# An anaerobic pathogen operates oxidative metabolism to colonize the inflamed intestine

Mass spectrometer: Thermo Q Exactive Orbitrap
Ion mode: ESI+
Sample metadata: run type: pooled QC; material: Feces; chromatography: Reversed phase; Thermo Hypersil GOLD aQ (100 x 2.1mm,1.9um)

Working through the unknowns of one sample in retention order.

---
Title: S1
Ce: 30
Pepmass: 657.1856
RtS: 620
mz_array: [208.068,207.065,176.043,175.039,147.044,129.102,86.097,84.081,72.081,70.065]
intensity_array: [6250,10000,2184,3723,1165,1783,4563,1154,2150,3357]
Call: Ion formula probably C28H34NO17+. What was isolated is the M+1 isotope of that ion. (p = 0.76)

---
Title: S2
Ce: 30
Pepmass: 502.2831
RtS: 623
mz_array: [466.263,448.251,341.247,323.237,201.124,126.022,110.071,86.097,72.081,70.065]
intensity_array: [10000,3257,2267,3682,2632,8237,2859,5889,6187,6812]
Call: Precursor loses 2 H2O to 466.263, 3 H2O to 448.251. Ion formula probably C25H44NO7S+. Another ion of the same compound would help confirm this. (p = 0.84)

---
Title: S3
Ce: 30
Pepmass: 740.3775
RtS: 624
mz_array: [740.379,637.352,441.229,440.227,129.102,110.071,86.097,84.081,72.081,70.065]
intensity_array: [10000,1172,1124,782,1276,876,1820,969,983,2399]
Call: Low-mass fragments fit 129.102 C6H13N2O+, 86.097 C5H12N+, 84.081 C5H10N+, 72.081 C4H10N+, 70.065 C4H8N+. No formula scored well. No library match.

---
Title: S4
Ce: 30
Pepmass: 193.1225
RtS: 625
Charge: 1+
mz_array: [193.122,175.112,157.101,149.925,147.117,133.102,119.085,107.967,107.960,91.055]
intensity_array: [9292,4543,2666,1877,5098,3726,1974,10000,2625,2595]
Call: Precursor loses H2O to 175.112, 2 H2O to 157.101, CH2O2 to 147.117, C2H4O2 to 133.102. Assigned ions: 175.112 C12H15O+, 147.117 C11H15+. The ion is C12H17O2+. (p = 0.98).
Chance of each structure for C12H16O2 [M+H]+: 7% 9-ethylidene-3-oxatricyclo[6.2.1.02,7]undecan-4-one, CC=C1CC2CC1C1CCC(=O)OC21; 7% CC12CCCCC13CC(=O)C=C3CO2; 6% CCC1(C)C2OC(=O)C3C=CCCC321; 5% 6,9-bis(ethenyl)-1-oxaspiro[4.4]nonan-2-one, C=CC1CCC(C=C)C12CCC(=O)O2; 4% 2,6-dimethyl-4-oxatricyclo[5.2.2.02,6]undec-8-en-3-one, CC12COC(=O)C1(C)C1C=CC2CC1; 71% none of these

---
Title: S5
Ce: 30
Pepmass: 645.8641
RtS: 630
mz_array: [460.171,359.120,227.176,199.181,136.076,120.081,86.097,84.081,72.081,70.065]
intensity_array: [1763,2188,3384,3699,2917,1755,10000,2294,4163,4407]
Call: Low-mass fragments fit 136.076 C8H10NO+, 86.097 C5H12N+, 84.081 C5H10N+, 72.081 C4H10N+, 70.065 C4H8N+. No formula scored well. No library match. The spectrum may be mixed.

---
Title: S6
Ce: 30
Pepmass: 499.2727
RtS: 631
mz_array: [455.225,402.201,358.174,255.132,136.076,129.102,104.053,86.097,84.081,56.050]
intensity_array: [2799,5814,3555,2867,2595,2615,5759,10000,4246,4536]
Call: Low-mass fragments fit 136.076 C8H10NO+, 129.102 C6H13N2O+, 86.097 C5H12N+, 84.081 C5H10N+, 56.050 C3H6N+. No formula scored well. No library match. The spectrum may be mixed.

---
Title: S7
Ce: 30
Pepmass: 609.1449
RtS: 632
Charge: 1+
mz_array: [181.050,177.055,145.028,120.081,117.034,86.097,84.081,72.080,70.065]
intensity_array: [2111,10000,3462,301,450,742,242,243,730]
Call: Main product ions: 181.050 C9H9O4+, 177.055 C10H9O3+, 145.028 C9H5O2+, 117.034 C8H5O+. Ion formula probably C27H29O16+. (p = 0.73)

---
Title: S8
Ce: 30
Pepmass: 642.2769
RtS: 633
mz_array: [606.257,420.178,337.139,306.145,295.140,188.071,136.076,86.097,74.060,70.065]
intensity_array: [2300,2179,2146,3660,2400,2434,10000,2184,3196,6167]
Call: Low-mass fragments fit 136.076 C8H10NO+, 86.097 C5H12N+, 74.060 C3H8NO+, 70.065 C4H8N+. No formula scored well. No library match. The spectrum may be mixed.

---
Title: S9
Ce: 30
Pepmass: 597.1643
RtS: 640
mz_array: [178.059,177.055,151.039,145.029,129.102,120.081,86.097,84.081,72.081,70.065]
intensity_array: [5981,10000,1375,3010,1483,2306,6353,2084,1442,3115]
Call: The ion is C26H30NO15+. What was isolated is the M+1 isotope of that ion. (p = 0.94)

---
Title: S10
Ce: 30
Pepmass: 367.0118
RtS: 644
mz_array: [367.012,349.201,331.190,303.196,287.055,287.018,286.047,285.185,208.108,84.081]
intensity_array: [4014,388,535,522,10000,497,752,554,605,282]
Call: Precursor loses SO3 to 287.055. Ion formula probably C15H11O9S+. (p = 0.79) The spectrum may be mixed.
Chance of each structure for C15H10O9S [M+H]+: 13% O=c1c(O)c(-c2ccc(OS(=O)(=O)O)cc2)oc2cc(O)cc(O)c12; 8% Luteolin 4'-sulfate, O=c1cc(-c2ccc(OS(=O)(=O)O)c(O)c2)oc2cc(O)cc(O)c12; 8% Kaempferol 3-O-sulfate, O=c1c(OS(=O)(=O)O)c(-c2ccc(O)cc2)oc2cc(O)cc(O)c12; 7% Luteolin 7-sulfate, O=c1cc(-c2ccc(O)c(O)c2)oc2cc(OS(=O)(=O)O)cc(O)c12; 5% Luteolin 3'-sulfate, O=c1cc(-c2ccc(O)c(OS(=O)(=O)O)c2)oc2cc(O)cc(O)c12; 59% none of these

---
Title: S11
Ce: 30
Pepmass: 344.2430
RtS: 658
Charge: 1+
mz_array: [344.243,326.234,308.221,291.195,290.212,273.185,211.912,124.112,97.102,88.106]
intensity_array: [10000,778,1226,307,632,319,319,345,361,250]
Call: Precursor loses H2O to 326.234, 3 H2O to 290.212. C18H34NO5+; most likely C18H33NO5 as [M+H]+. No structure assigned. (p = 0.78)

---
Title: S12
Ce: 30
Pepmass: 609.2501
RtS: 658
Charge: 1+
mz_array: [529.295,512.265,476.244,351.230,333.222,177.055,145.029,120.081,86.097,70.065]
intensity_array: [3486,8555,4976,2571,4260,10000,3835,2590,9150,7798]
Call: Precursor loses SO3 to 529.295. Low-mass fragments fit 120.081 C8H10N+, 86.097 C5H12N+, 70.065 C4H8N+. No formula scored well. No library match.

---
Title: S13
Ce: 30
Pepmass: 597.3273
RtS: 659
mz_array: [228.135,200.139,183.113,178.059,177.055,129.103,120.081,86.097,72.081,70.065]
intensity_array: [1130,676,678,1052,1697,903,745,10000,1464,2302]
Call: Low-mass fragments fit 129.103 C6H13N2O+, 120.081 C8H10N+, 86.097 C5H12N+, 72.081 C4H10N+, 70.065 C4H8N+. No formula scored well. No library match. The spectrum may be mixed.

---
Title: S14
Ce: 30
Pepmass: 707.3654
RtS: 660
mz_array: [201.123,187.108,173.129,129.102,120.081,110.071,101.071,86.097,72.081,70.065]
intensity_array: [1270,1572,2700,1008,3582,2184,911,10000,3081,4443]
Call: Low-mass fragments fit 173.129 C8H17N2O2+, 120.081 C8H10N+, 86.097 C5H12N+, 72.081 C4H10N+, 70.065 C4H8N+. No formula scored well. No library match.

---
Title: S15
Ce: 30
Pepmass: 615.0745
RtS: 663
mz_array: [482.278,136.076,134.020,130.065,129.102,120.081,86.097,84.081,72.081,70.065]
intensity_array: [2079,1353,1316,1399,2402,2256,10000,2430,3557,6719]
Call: Low-mass fragments fit 129.102 C6H13N2O+, 86.097 C5H12N+, 84.081 C5H10N+, 72.081 C4H10N+, 70.065 C4H8N+. No formula scored well. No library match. The spectrum may be mixed.
